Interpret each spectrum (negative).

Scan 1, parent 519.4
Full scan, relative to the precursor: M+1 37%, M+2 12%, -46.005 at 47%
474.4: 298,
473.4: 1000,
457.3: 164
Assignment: Ion formula C28H55O8-; adduct and structure open. A better scan would help confirm this. Observed at 9.5 min.

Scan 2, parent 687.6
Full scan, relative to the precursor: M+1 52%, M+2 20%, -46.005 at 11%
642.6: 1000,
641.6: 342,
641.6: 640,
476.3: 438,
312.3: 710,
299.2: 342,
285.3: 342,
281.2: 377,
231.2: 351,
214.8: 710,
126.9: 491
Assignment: Best ion formula, uncertain: C40H79O8-. A better scan would help confirm this. Observed at 9.5 min.

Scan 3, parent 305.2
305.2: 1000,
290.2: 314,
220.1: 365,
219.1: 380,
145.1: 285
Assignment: Best ion formula, uncertain: C20H33O2-. A better scan would help confirm this. The spectrum may be mixed. Observed at 9.5 min.

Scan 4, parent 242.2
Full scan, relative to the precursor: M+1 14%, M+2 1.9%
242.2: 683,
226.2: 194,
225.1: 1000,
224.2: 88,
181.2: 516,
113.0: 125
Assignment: Ion formula C13H24NO3-; adduct and structure open. A better scan would help confirm this. Estimated probability 0.94. Observed at 9.6 min.
Structure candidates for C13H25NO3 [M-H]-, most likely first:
- Val-C8:0, CCCCCCCC(=O)NC(C(=O)O)C(C)C 0.10
- 2-amino-8-oxotridecanoic acid, CCCCCC(=O)CCCCCC(N)C(=O)O 0.04
- 2-amino-4-oxotridecanoic acid, CCCCCCCCCC(=O)CC(N)C(=O)O 0.03
- something else 0.83

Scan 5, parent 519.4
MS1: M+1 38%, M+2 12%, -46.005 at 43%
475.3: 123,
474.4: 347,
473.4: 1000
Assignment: Ion formula C28H55O8-; adduct and structure open. A better scan would help confirm this. Estimated probability 0.94. Observed at 9.6 min.

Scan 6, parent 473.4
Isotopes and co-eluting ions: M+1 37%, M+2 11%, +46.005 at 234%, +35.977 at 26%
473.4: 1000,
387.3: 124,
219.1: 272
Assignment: Best ion formula, uncertain: C27H53O6-. Another ion of the same compound would help confirm this. Estimated probability 0.84. Observed at 9.6 min.

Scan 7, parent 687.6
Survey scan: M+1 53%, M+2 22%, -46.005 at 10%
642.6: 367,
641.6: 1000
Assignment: Best ion formula, uncertain: C40H79O8-. A better scan would help confirm this. Estimated probability 0.84. Observed at 9.6 min.

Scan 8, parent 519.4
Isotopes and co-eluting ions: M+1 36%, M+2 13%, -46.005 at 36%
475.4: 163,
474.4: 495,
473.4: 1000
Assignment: Ion formula C28H55O8-; adduct and structure open. A better scan would help confirm this. Estimated probability 0.94. Observed at 9.8 min.

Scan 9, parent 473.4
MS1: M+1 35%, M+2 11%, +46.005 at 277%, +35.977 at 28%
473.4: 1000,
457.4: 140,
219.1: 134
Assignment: Best ion formula, uncertain: C27H53O6-. Another ion of the same compound would help confirm this. Observed at 9.8 min.

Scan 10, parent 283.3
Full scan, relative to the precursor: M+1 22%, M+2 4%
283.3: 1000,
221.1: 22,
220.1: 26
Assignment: Ion formula C18H35O2-; adduct and structure open. A better scan would help confirm this. Observed at 9.9 min.

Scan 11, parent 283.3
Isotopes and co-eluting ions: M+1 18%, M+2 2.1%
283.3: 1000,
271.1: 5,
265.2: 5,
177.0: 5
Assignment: Ion formula C18H35O2-; adduct and structure open. A better scan would help confirm this. Observed at 9.9 min.

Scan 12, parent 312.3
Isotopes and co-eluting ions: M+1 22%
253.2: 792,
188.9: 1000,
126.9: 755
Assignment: Best ion formula, uncertain: C19H38NO2-. A better scan would help confirm this. Observed at 9.9 min.

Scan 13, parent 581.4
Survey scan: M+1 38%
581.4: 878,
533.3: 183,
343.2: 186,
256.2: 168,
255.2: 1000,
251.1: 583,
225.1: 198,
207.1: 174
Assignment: Best ion formula, uncertain: C33H57O8-. A better scan would help confirm this. Estimated probability 0.77. Observed at 10.0 min.

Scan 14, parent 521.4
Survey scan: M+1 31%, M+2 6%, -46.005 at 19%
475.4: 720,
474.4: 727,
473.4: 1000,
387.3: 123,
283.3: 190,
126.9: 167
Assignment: Best ion formula, uncertain: C28H55O8-. The selected precursor is its M+2 isotope peak. Observed at 10.0 min.

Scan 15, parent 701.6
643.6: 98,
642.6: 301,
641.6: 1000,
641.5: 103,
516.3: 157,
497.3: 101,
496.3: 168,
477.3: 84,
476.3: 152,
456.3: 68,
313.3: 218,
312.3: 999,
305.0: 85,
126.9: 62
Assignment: Best ion formula, uncertain: C41H81O8-. Another ion of the same compound would help confirm this. The spectrum may be mixed. Observed at 10.1 min.

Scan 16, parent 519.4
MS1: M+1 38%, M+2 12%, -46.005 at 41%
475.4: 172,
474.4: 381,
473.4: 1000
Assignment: Ion formula C28H55O8-; adduct and structure open. A better scan would help confirm this. Estimated probability 0.95. Observed at 10.1 min.

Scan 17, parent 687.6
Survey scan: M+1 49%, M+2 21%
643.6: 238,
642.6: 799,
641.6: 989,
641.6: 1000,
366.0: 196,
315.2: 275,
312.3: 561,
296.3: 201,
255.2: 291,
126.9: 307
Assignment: Best ion formula, uncertain: C40H79O8-. A better scan would help confirm this. Observed at 10.1 min.

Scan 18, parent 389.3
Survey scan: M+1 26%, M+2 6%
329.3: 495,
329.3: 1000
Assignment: Ion formula C25H41O3-; adduct and structure open. A better scan would help confirm this. Estimated probability 0.96. Observed at 10.1 min.
Structure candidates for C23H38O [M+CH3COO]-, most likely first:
- 3-heptadec-7-enylphenol, CCCCCCCCCC=CCCCCCCc1cccc(O)c1 0.16
- something else 0.84

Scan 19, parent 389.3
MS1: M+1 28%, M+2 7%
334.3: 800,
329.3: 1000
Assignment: Best ion formula, uncertain: C25H41O3-. A better scan would help confirm this. Observed at 10.1 min.

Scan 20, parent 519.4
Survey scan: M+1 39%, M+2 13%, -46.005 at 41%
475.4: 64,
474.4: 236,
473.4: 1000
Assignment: Ion formula C28H55O8-; adduct and structure open. A better scan would help confirm this. Estimated probability 0.96. Observed at 10.2 min.

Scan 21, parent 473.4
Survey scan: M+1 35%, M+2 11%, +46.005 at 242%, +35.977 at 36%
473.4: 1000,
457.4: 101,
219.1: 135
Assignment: Best ion formula, uncertain: C27H53O6-. Another ion of the same compound would help confirm this. Estimated probability 0.62. Observed at 10.2 min.

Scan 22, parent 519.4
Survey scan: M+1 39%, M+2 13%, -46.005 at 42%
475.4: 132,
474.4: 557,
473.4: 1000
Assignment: Ion formula C28H55O8-; adduct and structure open. A better scan would help confirm this. Estimated probability 0.96. Observed at 10.2 min.

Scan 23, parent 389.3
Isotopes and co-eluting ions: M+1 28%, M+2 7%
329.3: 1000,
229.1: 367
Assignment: Ion formula C25H41O3-; adduct and structure open. A better scan would help confirm this. Observed at 10.3 min.

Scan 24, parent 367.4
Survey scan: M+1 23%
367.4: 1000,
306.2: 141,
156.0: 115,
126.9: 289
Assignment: Best ion formula, uncertain: C24H47O2-. A better scan would help confirm this. Observed at 10.4 min.

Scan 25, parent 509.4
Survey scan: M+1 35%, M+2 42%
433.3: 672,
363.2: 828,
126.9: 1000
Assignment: Best ion formula, uncertain: C27H54ClO6-. Another ion of the same compound would help confirm this. Observed at 10.4 min.

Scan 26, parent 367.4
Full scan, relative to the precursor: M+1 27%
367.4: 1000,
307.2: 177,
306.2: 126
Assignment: Ion formula C24H47O2-; adduct and structure open. A better scan would help confirm this. Observed at 10.4 min.

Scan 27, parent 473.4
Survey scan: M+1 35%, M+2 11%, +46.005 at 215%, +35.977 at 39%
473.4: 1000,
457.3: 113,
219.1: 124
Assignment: Best ion formula, uncertain: C27H53O6-. A better scan would help confirm this. Observed at 10.5 min.

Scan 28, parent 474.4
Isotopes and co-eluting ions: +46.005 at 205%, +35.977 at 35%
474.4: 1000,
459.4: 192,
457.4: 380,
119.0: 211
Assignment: Best ion formula, uncertain: C27H53O6-. The selected precursor is its M+1 isotope peak. Observed at 10.5 min.

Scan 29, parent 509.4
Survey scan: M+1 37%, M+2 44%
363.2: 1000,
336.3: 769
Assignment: Best ion formula, uncertain: C33H49O4-. A better scan would help confirm this. Observed at 10.5 min.

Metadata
Sample origin: Asparagopsis taxiformis
MS platform: Bruker timsTOF
Study design: Seasonal survey of the red alga Asparagopsis taxiformis at Mediterranean sites, linking metabolite profiles to season and seawater temperature. Extracts of gametophytes were separated into crude and vacuum liquid chromatography fractions and profiled by LC-MS/MS.
Sample metadata: time: Winter; sampling year: 2022; material: gametophyte thalli; fractiontype: F'; chromatography: Reversed phase; Phenomenex Kinetex C18 (50 x 2.1mm,1.7um)
Study: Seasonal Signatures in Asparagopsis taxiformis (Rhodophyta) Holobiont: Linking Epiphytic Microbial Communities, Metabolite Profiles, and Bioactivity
